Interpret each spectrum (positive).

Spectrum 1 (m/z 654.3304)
581.2406	100 (C29H43O8P2+ loss of C4H11N)
525.1778	49 (C25H35O8P2+ loss of C8H19N)
393.0853	26 (C15H23O8P2+)
337.0221	21
637.3015	10 (C33H51O8P2+ loss of NH3)
469.1154	8 (C21H27O8P2+ loss of C12H27N)
147.1155	5 (C11H15+)
582.2428	4
239.0456	4
Best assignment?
Likely CC(C)(C)c1ccc(OP2(=O)OCC3(CO2)COP(=O)(Oc2ccc(C(C)(C)C)cc2C(C)(C)C)OC3)c(C(C)(C)C)c1 (C33H50O8P2, [M+NH4]+). Class: Organic phosphoric acids and derivatives. Estimated probability 0.72. tR 20.5 min.
Structure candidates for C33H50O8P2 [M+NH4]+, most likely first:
- CC(C)(C)c1ccc(OP2(=O)OCC3(CO2)COP(=O)(Oc2ccc(C(C)(C)C)cc2C(C)(C)C)OC3)c(C(C)(C)C)c1, p=0.72
- other, p=0.28

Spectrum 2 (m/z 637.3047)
337.0224	100
393.0841	88 (C15H23O8P2+)
525.1776	81 (C25H35O8P2+ loss of C8H16)
581.2403	73 (C29H43O8P2+ loss of C4H8)
469.1143	34 (C21H27O8P2+ loss of C12H24)
147.1163	27 (C11H15+)
239.0462	14
413.0530	11 (C17H19O8P2+)
189.1623	6 (C14H21+)
133.1009	6 (C10H13+)
295.1064	5
338.0238	5
161.1323	5 (C12H17+)
185.1308	4 (C14H17+)
243.0793	3
141.0714	3
227.0438	3
394.0937	2
582.2489	2
254.9723	2
414.0524	2
133.0271	2
Best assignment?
Best ion formula, uncertain: C33H51O8P2+. Estimated probability 0.58. tR 20.5 min.
Structure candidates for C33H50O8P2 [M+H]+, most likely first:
- CC(C)(C)c1ccc(OP2(=O)OCC3(CO2)COP(=O)(Oc2ccc(C(C)(C)C)cc2C(C)(C)C)OC3)c(C(C)(C)C)c1, p=0.47
- other, p=0.53

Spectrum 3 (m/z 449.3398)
187.0740	100 (C12H11O2+)
225.0900	45 (C15H13O2+)
197.0947	44 (C14H13O+)
224.0816	40 (C15H12O2+•)
235.1072	32
238.0980	31 (C16H14O2+•)
147.0422	30 (C9H7O2+)
221.0963	30 (C16H13O+)
133.0286	29 (C8H5O2+)
171.0812	28
211.0729	25 (C14H11O2+)
211.1106	25 (C15H15O+)
193.1004	24 (C15H13+)
195.0787	23 (C14H11O+)
183.0798	19 (C13H11O+)
192.0920	19 (C15H12+•)
105.0332	17 (C7H5O+)
210.0633	17
213.0888	16 (C14H13O2+)
197.0585	16 (C13H9O2+)
167.0825	16
109.1001	15 (C8H13+)
181.0990	15 (C14H13+)
181.0609	15
209.0947	14 (C15H13O+)
111.1156	14 (C8H15+)
199.0740	13 (C13H11O2+)
196.0880	13 (C14H12O+•)
Best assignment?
Ion C31H45O2+, likely [M+H]+ of C31H44O2; structure open. Class: Prenol lipids. Estimated probability 0.75. tR 20.6 min.
Structure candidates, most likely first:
- Phytonadione epoxide, (E,2S,3R)-, CC(=CCC12OC1(C)C(=O)c1ccccc1C2=O)CCCC(C)CCCC(C)CCCC(C)C as [M+H-H2O]+, p=0.09
- CC(C=CCC(C)CCCC(C)CCCC(C)C)=CC=C1C(=O)c2ccccc2C(=O)C1C as [M+H]+ (in silico), p=0.06
- C#CC(C)(CCCC(C)CCCC(C)CCCC(C)C)C1=C(C)C(=O)c2ccccc2C1=O as [M+H]+, p=0.03
- other, p=0.82

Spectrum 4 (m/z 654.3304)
581.2410	100 (C29H43O8P2+ loss of C4H11N)
525.1774	52 (C25H35O8P2+ loss of C8H19N)
393.0836	38 (C15H23O8P2+)
337.0228	22
637.2999	10 (C33H51O8P2+ loss of NH3)
469.1190	7
147.1153	6 (C11H15+)
130.0661	4
189.1600	3
119.0823	3
295.1100	3
175.0122	3
239.0480	2
338.0232	2
582.2422	2
260.9915	2
117.0684	2
Annotation?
Likely CC(C)(C)c1ccc(OP2(=O)OCC3(CO2)COP(=O)(Oc2ccc(C(C)(C)C)cc2C(C)(C)C)OC3)c(C(C)(C)C)c1 (C33H50O8P2, [M+NH4]+). Estimated probability 0.70. tR 20.6 min.
Structure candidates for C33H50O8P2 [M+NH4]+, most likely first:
- CC(C)(C)c1ccc(OP2(=O)OCC3(CO2)COP(=O)(Oc2ccc(C(C)(C)C)cc2C(C)(C)C)OC3)c(C(C)(C)C)c1, p=0.70
- other, p=0.30

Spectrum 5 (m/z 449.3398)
187.0738	100 (C12H11O2+)
171.0802	56 (C12H11O+)
224.0812	49 (C15H12O2+•)
197.0959	44 (C14H13O+)
133.0280	42 (C8H5O2+)
225.0904	37 (C15H13O2+)
238.0987	31 (C16H14O2+•)
195.0796	31 (C14H11O+)
211.0737	30 (C14H11O2+)
199.0740	27 (C13H11O2+)
159.0795	26 (C11H11O+)
221.0931	26
235.1084	26
181.0981	22
105.0332	21 (C7H5O+)
213.0910	20 (C14H13O2+)
210.1036	20 (C15H14O+•)
211.1105	19 (C15H15O+)
179.0838	18 (C14H11+)
209.0944	18 (C15H13O+)
207.0773	17
143.0851	16 (C11H11+)
253.1208	15 (C17H17O2+ loss of C14H28)
197.0581	15 (C13H9O2+)
157.0622	15
193.0996	14 (C15H13+)
210.0674	14 (C14H10O2+•)
196.0872	14 (C14H12O+•)
Best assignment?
Ion C31H45O2+, likely [M+H]+ of C31H44O2; structure open. Class: Prenol lipids. Estimated probability 0.75. tR 20.6 min.
Structure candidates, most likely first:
- Phytonadione epoxide, (E,2S,3R)-, CC(=CCC12OC1(C)C(=O)c1ccccc1C2=O)CCCC(C)CCCC(C)CCCC(C)C as [M+H-H2O]+, p=0.09
- CC(C=CCC(C)CCCC(C)CCCC(C)C)=CC=C1C(=O)c2ccccc2C(=O)C1C as [M+H]+ (in silico), p=0.06
- C#CC(C)(CCCC(C)CCCC(C)CCCC(C)C)C1=C(C)C(=O)c2ccccc2C1=O as [M+H]+, p=0.03
- other, p=0.82

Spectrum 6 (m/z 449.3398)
187.0739	100 (C12H11O2+)
238.0964	84 (C16H14O2+•)
225.0879	57
211.1098	49 (C15H15O+)
199.0737	45 (C13H11O2+)
171.0790	44 (C12H11O+)
221.0938	43 (C16H13O+)
224.0808	40 (C15H12O2+•)
195.0793	35 (C14H11O+)
211.0752	34 (C14H11O2+)
207.1152	34 (C16H15+)
173.0600	32 (C11H9O2+)
111.1164	32 (C8H15+)
161.0571	31
133.0277	30 (C8H5O2+)
197.0945	28 (C14H13O+)
105.0325	24 (C7H5O+)
197.0559	23
147.0427	22 (C9H7O2+)
213.0902	22 (C14H13O2+)
109.0992	22
179.0829	21
235.1113	20 (C17H15O+)
202.0742	20
193.0993	20 (C15H13+)
167.0822	19
210.0687	19
159.0798	17 (C11H11O+)
Best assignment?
Ion C31H45O2+, likely [M+H]+ of C31H44O2; structure open. Class: Prenol lipids. Estimated probability 0.74. tR 20.7 min.
Structure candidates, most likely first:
- Phytonadione epoxide, (E,2S,3R)-, CC(=CCC12OC1(C)C(=O)c1ccccc1C2=O)CCCC(C)CCCC(C)CCCC(C)C as [M+H-H2O]+, p=0.09
- CC(C=CCC(C)CCCC(C)CCCC(C)C)=CC=C1C(=O)c2ccccc2C(=O)C1C as [M+H]+ (in silico), p=0.06
- C#CC(C)(CCCC(C)CCCC(C)CCCC(C)C)C1=C(C)C(=O)c2ccccc2C1=O as [M+H]+, p=0.03
- other, p=0.82

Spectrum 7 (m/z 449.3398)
187.0738	100 (C12H11O2+)
133.0289	51 (C8H5O2+)
225.0899	45 (C15H13O2+)
171.0783	38 (C12H11O+)
224.0837	30
221.0956	28 (C16H13O+)
193.1007	28 (C15H13+)
105.0330	28 (C7H5O+)
238.0980	27 (C16H14O2+•)
211.0746	27 (C14H11O2+)
161.0589	24 (C10H9O2+)
199.0733	24 (C13H11O2+)
235.1099	22 (C17H15O+)
211.1098	20 (C15H15O+)
239.1050	19 (C16H15O2+)
155.0847	18 (C12H11+)
209.0964	16 (C15H13O+)
157.0638	16 (C11H9O+)
208.0858	16 (C15H12O+•)
195.0800	16 (C14H11O+)
147.0425	16 (C9H7O2+)
198.0678	16 (C13H10O2+•)
220.0869	15 (C16H12O+•)
183.0804	15 (C13H11O+)
107.0839	15 (C8H11+)
159.0807	13 (C11H11O+)
213.0894	13 (C14H13O2+)
225.1281	12
Annotation?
The ion is C31H45O2+. Class: Prenol lipids. This scan alone may not settle the call. Estimated probability 0.92. tR 20.8 min.
Structure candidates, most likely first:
- Phytonadione epoxide, (E,2S,3R)-, CC(=CCC12OC1(C)C(=O)c1ccccc1C2=O)CCCC(C)CCCC(C)CCCC(C)C as [M+H-H2O]+, p=0.07
- CC(C=CCC(C)CCCC(C)CCCC(C)C)=CC=C1C(=O)c2ccccc2C(=O)C1C as [M+H]+ (in silico), p=0.05
- C#CC(C)(CCCC(C)CCCC(C)CCCC(C)C)C1=C(C)C(=O)c2ccccc2C1=O as [M+H]+, p=0.03
- other, p=0.85

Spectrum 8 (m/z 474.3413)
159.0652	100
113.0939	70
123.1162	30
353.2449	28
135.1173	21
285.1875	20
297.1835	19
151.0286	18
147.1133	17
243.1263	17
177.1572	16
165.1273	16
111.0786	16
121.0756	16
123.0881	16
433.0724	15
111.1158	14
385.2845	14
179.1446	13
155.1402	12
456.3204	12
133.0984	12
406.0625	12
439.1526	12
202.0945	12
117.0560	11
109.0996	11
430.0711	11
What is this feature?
The ion is C25H48NO7+. This scan alone may not settle the call. Much of the strong signal is not assigned to this ion. tR 20.8 min.

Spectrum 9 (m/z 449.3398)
187.0728	100
225.0902	62 (C15H13O2+)
133.0266	36 (C8H5O2+)
238.0995	34
171.0794	32 (C12H11O+)
211.0732	30 (C14H11O2+)
235.1099	25 (C17H15O+)
224.0820	24 (C15H12O2+•)
197.0594	22 (C13H9O2+)
211.1110	21 (C15H15O+)
197.0944	21 (C14H13O+)
210.0691	21
179.0840	21 (C14H11+)
199.0729	20 (C13H11O2+)
193.1009	20 (C15H13+)
167.0834	17 (C13H11+)
105.0326	16 (C7H5O+)
221.0932	16
217.0988	14 (C17H13+)
155.0849	13 (C12H11+)
147.0444	13 (C9H7O2+)
165.0691	12 (C13H9+)
213.0896	12 (C14H13O2+)
210.0994	12
183.0789	12 (C13H11O+)
185.0602	11
131.0876	11
161.0591	11 (C10H9O2+)
What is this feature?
Ion C31H45O2+, likely [M+H]+ of C31H44O2; structure open. Estimated probability 0.74. tR 21.1 min.
Structure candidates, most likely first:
- Phytonadione epoxide, (E,2S,3R)-, CC(=CCC12OC1(C)C(=O)c1ccccc1C2=O)CCCC(C)CCCC(C)CCCC(C)C as [M+H-H2O]+, p=0.09
- CC(C=CCC(C)CCCC(C)CCCC(C)C)=CC=C1C(=O)c2ccccc2C(=O)C1C as [M+H]+ (in silico), p=0.06
- C#CC(C)(CCCC(C)CCCC(C)CCCC(C)C)C1=C(C)C(=O)c2ccccc2C1=O as [M+H]+, p=0.03
- other, p=0.82

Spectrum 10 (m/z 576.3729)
159.0646	100 (C7H11O4+)
109.1011	32 (C8H13+)
123.1152	24 (C9H15+)
117.0533	24 (C5H9O3+)
119.0856	19 (C9H11+)
397.2938	19 (C23H41O5+ loss of C6H13NO5)
245.2257	19 (C18H29+)
141.1252	18
121.1019	17
137.1317	16 (C10H17+)
379.2802	14 (C23H39O4+ loss of C6H15NO6)
111.0777	14
163.1453	12
133.1018	12
107.0852	10 (C8H11+)
263.2342	10 (C18H31O+)
127.1113	9 (C8H15O+)
155.1050	9 (C9H15O2+)
235.2390	9
123.0798	8 (C8H11O+)
187.0706	8
205.1905	8
147.1129	7
165.1621	7 (C12H21+)
253.2532	7
189.1567	7
166.1649	7
145.0983	6
Best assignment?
Best ion formula, uncertain: C29H54NO10+. Estimated probability 0.58. tR 21.1 min.
Structure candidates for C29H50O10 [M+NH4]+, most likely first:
- 2,3-diacetyloxypropyl 9,10-diacetyloxyoctadecanoate, CCCCCCCCC(OC(C)=O)C(CCCCCCCC(=O)OCC(COC(C)=O)OC(C)=O)OC(C)=O, p=0.14
- 1,3-diacetyloxypropan-2-yl 9,10-diacetyloxyoctadecanoate, CCCCCCCCC(OC(C)=O)C(CCCCCCCC(=O)OC(COC(C)=O)COC(C)=O)OC(C)=O, p=0.05
- other, p=0.81

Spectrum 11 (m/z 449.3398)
187.0739	100 (C12H11O2+)
197.0956	52 (C14H13O+)
211.0746	46 (C14H11O2+)
225.0904	45 (C15H13O2+)
171.0790	41 (C12H11O+)
238.0976	41 (C16H14O2+•)
213.0898	31 (C14H13O2+)
133.0280	31 (C8H5O2+)
195.0809	30
224.0833	30 (C15H12O2+•)
105.0327	30 (C7H5O+)
221.0948	30 (C16H13O+)
199.0761	27
109.1003	25 (C8H13+)
147.0432	24 (C9H7O2+)
167.0837	23 (C13H11+)
159.0793	22 (C11H11O+)
196.0880	22 (C14H12O+•)
107.0846	21 (C8H11+)
179.0848	19 (C14H11+)
173.0568	19
235.1091	18 (C17H15O+)
161.0604	17
210.0640	17
193.0991	17 (C15H13+)
239.1042	17 (C16H15O2+)
183.0791	17 (C13H11O+)
211.1109	15 (C15H15O+)
Annotation?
Ion C31H45O2+, likely [M+H]+ of C31H44O2; structure open. Estimated probability 0.78. tR 21.1 min.
Structure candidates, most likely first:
- CC(=CCC1=C(C)C(=O)c2ccccc2C1=O)CCC=C(C)CCCC(C)CCCC(C)C as [M+H]+, p=0.27
- Phytonadione epoxide, (E,2S,3R)-, CC(=CCC12OC1(C)C(=O)c1ccccc1C2=O)CCCC(C)CCCC(C)CCCC(C)C as [M+H-H2O]+, p=0.09
- other, p=0.64

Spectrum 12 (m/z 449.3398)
187.0750	100 (C12H11O2+)
171.0803	38 (C12H11O+)
225.0904	37 (C15H13O2+)
224.0816	37 (C15H12O2+•)
211.0739	35 (C14H11O2+)
238.0979	31 (C16H14O2+•)
133.0279	30 (C8H5O2+)
197.0949	26 (C14H13O+)
221.0960	23 (C16H13O+)
207.1156	23 (C16H15+)
159.0783	21
211.1093	21 (C15H15O+)
235.1095	19 (C17H15O+)
209.0935	19 (C15H13O+)
195.0799	19 (C14H11O+)
210.0677	18 (C14H10O2+•)
179.0839	18 (C14H11+)
173.0570	18
193.0981	16
199.0737	15 (C13H11O2+)
213.0892	14 (C14H13O2+)
167.0851	14 (C13H11+)
210.1027	13 (C15H14O+•)
227.1050	13 (C15H15O2+)
197.0578	12 (C13H9O2+)
109.1014	12 (C8H13+)
239.1063	12 (C16H15O2+)
121.1007	12 (C9H13+)
What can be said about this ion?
Ion C31H45O2+, likely [M+H]+ of C31H44O2; structure open. Class: Prenol lipids. Estimated probability 0.75. tR 21.2 min.
Structure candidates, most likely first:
- Phytonadione epoxide, (E,2S,3R)-, CC(=CCC12OC1(C)C(=O)c1ccccc1C2=O)CCCC(C)CCCC(C)CCCC(C)C as [M+H-H2O]+, p=0.09
- CC(C=CCC(C)CCCC(C)CCCC(C)C)=CC=C1C(=O)c2ccccc2C(=O)C1C as [M+H]+ (in silico), p=0.06
- C#CC(C)(CCCC(C)CCCC(C)CCCC(C)C)C1=C(C)C(=O)c2ccccc2C1=O as [M+H]+, p=0.03
- other, p=0.82

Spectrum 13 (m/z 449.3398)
187.0741	100 (C12H11O2+)
225.0896	55 (C15H13O2+)
238.0982	42 (C16H14O2+•)
171.0799	39 (C12H11O+)
211.0738	37 (C14H11O2+)
224.0813	36 (C15H12O2+•)
199.0742	34 (C13H11O2+)
221.0953	31 (C16H13O+)
147.0421	30
105.0326	28 (C7H5O+)
235.1100	27 (C17H15O+)
197.0946	25 (C14H13O+)
133.0276	23 (C8H5O2+)
161.0580	23 (C10H9O2+)
195.0790	20 (C14H11O+)
211.1112	18 (C15H15O+)
131.0849	18 (C10H11+)
183.0789	17 (C13H11O+)
193.0994	17 (C15H13+)
109.1007	16 (C8H13+)
159.0781	15
213.0891	15 (C14H13O2+)
207.1167	14 (C16H15+)
197.0584	14 (C13H9O2+)
159.0432	14 (C10H7O2+)
251.1043	12 (C17H15O2+ loss of C14H30)
179.0841	12 (C14H11+)
209.0959	12 (C15H13O+)
What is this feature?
Ion C31H45O2+, likely [M+H]+ of C31H44O2; structure open. Class: Prenol lipids. Estimated probability 0.76. tR 21.3 min.
Structure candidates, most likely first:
- Phytonadione epoxide, (E,2S,3R)-, CC(=CCC12OC1(C)C(=O)c1ccccc1C2=O)CCCC(C)CCCC(C)CCCC(C)C as [M+H-H2O]+, p=0.09
- CC(C=CCC(C)CCCC(C)CCCC(C)C)=CC=C1C(=O)c2ccccc2C(=O)C1C as [M+H]+ (in silico), p=0.06
- C#CC(C)(CCCC(C)CCCC(C)CCCC(C)C)C1=C(C)C(=O)c2ccccc2C1=O as [M+H]+, p=0.03
- other, p=0.82

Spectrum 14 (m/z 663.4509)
495.2634	100 (C30H40O4P+ loss of C12H24)
439.2008	42 (C26H32O4P+)
551.3272	18 (C34H48O4P+ loss of C8H16)
383.1387	14 (C22H24O4P+)
327.0756	4 (C18H16O4P+)
496.2717	3
607.3912	2
167.0598	2
Which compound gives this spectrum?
Likely Tris(2,4-di-tert-butylphenyl)phosphate, CC(C)(C)c1ccc(OP(=O)(Oc2ccc(C(C)(C)C)cc2C(C)(C)C)Oc2ccc(C(C)(C)C)cc2C(C)(C)C)c(C(C)(C)C)c1 (C42H63O4P, [M+H]+). Estimated probability 0.81. tR 21.3 min.
Structure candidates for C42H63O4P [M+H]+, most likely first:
- Tris(2,4-di-tert-butylphenyl)phosphate, CC(C)(C)c1ccc(OP(=O)(Oc2ccc(C(C)(C)C)cc2C(C)(C)C)Oc2ccc(C(C)(C)C)cc2C(C)(C)C)c(C(C)(C)C)c1, p=0.81
- other, p=0.19

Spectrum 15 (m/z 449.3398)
187.0747	100 (C12H11O2+)
225.0899	44 (C15H13O2+)
221.0956	38 (C16H13O+)
238.0979	37 (C16H14O2+•)
197.0950	36 (C14H13O+)
224.0824	35 (C15H12O2+•)
171.0792	35 (C12H11O+)
211.0746	33 (C14H11O2+)
199.0740	29 (C13H11O2+)
213.0902	27 (C14H13O2+)
235.1105	27 (C17H15O+)
183.0789	25 (C13H11O+)
209.0946	24 (C15H13O+)
195.0800	23 (C14H11O+)
133.0273	23 (C8H5O2+)
211.1107	22 (C15H15O+)
147.0421	22 (C9H7O2+)
193.1010	22 (C15H13+)
161.0584	22 (C10H9O2+)
105.0331	18 (C7H5O+)
179.0836	17 (C14H11+)
157.0626	15
210.0655	15 (C14H10O2+•)
225.1246	14 (C16H17O+)
239.1040	13
159.0788	12 (C11H11O+)
109.1007	12 (C8H13+)
207.1146	12 (C16H15+)
Identity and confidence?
Ion C31H45O2+, likely [M+H]+ of C31H44O2; structure open. Class: Prenol lipids. Estimated probability 0.76. tR 21.3 min.
Structure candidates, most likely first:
- Phytonadione epoxide, (E,2S,3R)-, CC(=CCC12OC1(C)C(=O)c1ccccc1C2=O)CCCC(C)CCCC(C)CCCC(C)C as [M+H-H2O]+, p=0.09
- CC(C=CCC(C)CCCC(C)CCCC(C)C)=CC=C1C(=O)c2ccccc2C(=O)C1C as [M+H]+ (in silico), p=0.06
- C#CC(C)(CCCC(C)CCCC(C)CCCC(C)C)C1=C(C)C(=O)c2ccccc2C1=O as [M+H]+, p=0.03
- other, p=0.82

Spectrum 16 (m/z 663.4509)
495.2634	100 (C30H40O4P+ loss of C12H24)
439.2006	49 (C26H32O4P+)
551.3273	22 (C34H48O4P+ loss of C8H16)
383.1390	12 (C22H24O4P+)
496.2674	5
327.0748	4
440.2011	3
Which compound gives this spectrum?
Likely Tris(2,4-di-tert-butylphenyl)phosphate, CC(C)(C)c1ccc(OP(=O)(Oc2ccc(C(C)(C)C)cc2C(C)(C)C)Oc2ccc(C(C)(C)C)cc2C(C)(C)C)c(C(C)(C)C)c1 (C42H63O4P, [M+H]+). Class: Organic phosphoric acids and derivatives. Estimated probability 0.82. tR 21.3 min.
Structure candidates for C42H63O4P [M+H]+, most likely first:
- Tris(2,4-di-tert-butylphenyl)phosphate, CC(C)(C)c1ccc(OP(=O)(Oc2ccc(C(C)(C)C)cc2C(C)(C)C)Oc2ccc(C(C)(C)C)cc2C(C)(C)C)c(C(C)(C)C)c1, p=0.82
- other, p=0.18

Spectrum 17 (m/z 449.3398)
187.0742	100 (C12H11O2+)
225.0899	55 (C15H13O2+)
171.0802	53 (C12H11O+)
197.0942	40 (C14H13O+)
238.0992	40 (C16H14O2+•)
221.0952	38 (C16H13O+)
224.0811	37 (C15H12O2+•)
211.0742	36 (C14H11O2+)
133.0281	30 (C8H5O2+)
211.1111	28 (C15H15O+)
197.0580	24 (C13H9O2+)
235.1114	23 (C17H15O+)
193.0996	21 (C15H13+)
105.0331	20 (C7H5O+)
199.0744	20 (C13H11O2+)
207.1148	19 (C16H15+)
147.0433	19 (C9H7O2+)
161.0586	18 (C10H9O2+)
159.0794	17 (C11H11O+)
209.0948	17 (C15H13O+)
157.0638	16 (C11H9O+)
239.1045	15
213.0902	15 (C14H13O2+)
185.0951	15 (C13H13O+)
179.0836	14 (C14H11+)
195.0808	14 (C14H11O+)
181.0997	13 (C14H13+)
223.1091	13 (C16H15O+)
Annotation?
Ion C31H45O2+, likely [M+H]+ of C31H44O2; structure open. Estimated probability 0.80. tR 21.5 min.
Structure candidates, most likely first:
- CC(=CCC1=C(C)C(=O)c2ccccc2C1=O)CCC=C(C)CCCC(C)CCCC(C)C as [M+H]+, p=0.27
- Phytonadione epoxide, (E,2S,3R)-, CC(=CCC12OC1(C)C(=O)c1ccccc1C2=O)CCCC(C)CCCC(C)CCCC(C)C as [M+H-H2O]+, p=0.09
- other, p=0.64

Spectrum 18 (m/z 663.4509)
495.2634	100 (C30H40O4P+ loss of C12H24)
439.2012	40 (C26H32O4P+)
551.3240	22 (C34H48O4P+ loss of C8H16)
383.1370	15 (C22H24O4P+)
496.2654	6
327.0767	4
Identity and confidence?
Likely Tris(2,4-di-tert-butylphenyl)phosphate, CC(C)(C)c1ccc(OP(=O)(Oc2ccc(C(C)(C)C)cc2C(C)(C)C)Oc2ccc(C(C)(C)C)cc2C(C)(C)C)c(C(C)(C)C)c1 (C42H63O4P, [M+H]+). Class: Organic phosphoric acids and derivatives. Estimated probability 0.82. tR 21.5 min.
Structure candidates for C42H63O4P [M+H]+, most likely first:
- Tris(2,4-di-tert-butylphenyl)phosphate, CC(C)(C)c1ccc(OP(=O)(Oc2ccc(C(C)(C)C)cc2C(C)(C)C)Oc2ccc(C(C)(C)C)cc2C(C)(C)C)c(C(C)(C)C)c1, p=0.82
- other, p=0.18

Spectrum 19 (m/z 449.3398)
187.0749	100 (C12H11O2+)
171.0797	59 (C12H11O+)
225.0884	58 (C15H13O2+)
238.0977	55 (C16H14O2+•)
224.0819	44 (C15H12O2+•)
221.0942	40 (C16H13O+)
235.1109	39 (C17H15O+)
211.0728	36 (C14H11O2+)
197.0954	33 (C14H13O+)
105.0331	30 (C7H5O+)
195.0798	28 (C14H11O+)
133.0270	25 (C8H5O2+)
209.0937	25 (C15H13O+)
199.0740	23 (C13H11O2+)
147.0415	21
161.0593	21 (C10H9O2+)
109.1014	20 (C8H13+)
213.0885	20 (C14H13O2+)
211.1104	19 (C15H15O+)
185.0962	17 (C13H13O+)
173.0579	17 (C11H9O2+)
159.0803	16 (C11H11O+)
131.0833	16
179.0841	15 (C14H11+)
193.0996	15 (C15H13+)
208.0863	15 (C15H12O+•)
210.0667	15 (C14H10O2+•)
155.0845	14 (C12H11+)
Which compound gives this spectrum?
Ion C31H45O2+, likely [M+H]+ of C31H44O2; structure open. Class: Prenol lipids. Estimated probability 0.76. tR 21.6 min.
Structure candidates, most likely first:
- Phytonadione epoxide, (E,2S,3R)-, CC(=CCC12OC1(C)C(=O)c1ccccc1C2=O)CCCC(C)CCCC(C)CCCC(C)C as [M+H-H2O]+, p=0.09
- CC(C=CCC(C)CCCC(C)CCCC(C)C)=CC=C1C(=O)c2ccccc2C(=O)C1C as [M+H]+ (in silico), p=0.06
- C#CC(C)(CCCC(C)CCCC(C)CCCC(C)C)C1=C(C)C(=O)c2ccccc2C1=O as [M+H]+, p=0.03
- other, p=0.82

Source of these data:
Study organism: Environmental
Instrument: Agilent 6545 LC/Q-TOF
Study design: Ex vivo communities derived from human microbiome samples were incubated with a range of drugs to study microbial drug metabolism. Runs cover drug incubations in several donor communities and in GAM medium with each drug.
Sample metadata: treatment: CortisoneAcetate; medium: GAM medium
Study: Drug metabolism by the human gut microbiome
Keywords: Human microbiome, drug metabolism
